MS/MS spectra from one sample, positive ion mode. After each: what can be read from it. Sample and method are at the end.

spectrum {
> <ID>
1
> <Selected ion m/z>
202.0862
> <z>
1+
202.086,100.00 (C12H12NO2+ precursor)
196.937,2.80
160.076,24.01 (C10H10NO+ loss of C2H2O)
143.073,8.95 (C10H9N+•)
56.949,2.51
}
Ion formula probably C12H12NO2+. Observed at 2.0 min.
Possible structures for C12H11NO2 [M+H]+ (probability): quinolin-4-ylmethyl acetate, CC(=O)OCc1ccnc2ccccc12 (0.12); not listed (0.88)

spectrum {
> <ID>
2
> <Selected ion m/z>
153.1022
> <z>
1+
153.102,100.00 (C8H13N2O+ precursor)
135.080,4.69
125.071,7.74 (C6H9N2O+ loss of C2H4)
118.955,8.49
93.070,4.51 (C7H9+ loss of CH4N2O)
84.045,6.59 (C4H6NO+ loss of C4H7N)
83.061,9.31 (C4H7N2+ loss of C4H6O)
83.049,4.94 (C5H7O+ loss of C3H6N2)
82.934,13.40
79.055,7.38 (C6H7+ loss of C2H6N2O)
}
C8H13N2O+; most likely C8H12N2O as [M+H]+. No structure assigned. Observed at 2.0 min.
Possible structures for C8H12N2O [M+H]+ (probability): 2-Isopropyl-6-methyl-pyrimidin-4-ol, Cc1cc(O)nc(C(C)C)n1 (0.27); not listed (0.73)

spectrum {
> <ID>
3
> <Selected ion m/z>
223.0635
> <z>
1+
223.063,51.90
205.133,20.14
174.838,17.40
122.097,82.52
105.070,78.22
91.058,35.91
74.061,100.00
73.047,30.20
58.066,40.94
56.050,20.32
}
Fragments with one fitting formula: 122.097 C8H12N+, 105.070 C8H9+, 58.066 C3H8N+. Observed at 1.9 min.

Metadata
Sample origin: Bacillus subtilis
Instrument: Q Exactive HF
Preparation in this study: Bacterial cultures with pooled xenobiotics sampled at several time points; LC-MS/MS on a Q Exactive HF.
Method: Q Exactive HF
Time: time point 8
Project: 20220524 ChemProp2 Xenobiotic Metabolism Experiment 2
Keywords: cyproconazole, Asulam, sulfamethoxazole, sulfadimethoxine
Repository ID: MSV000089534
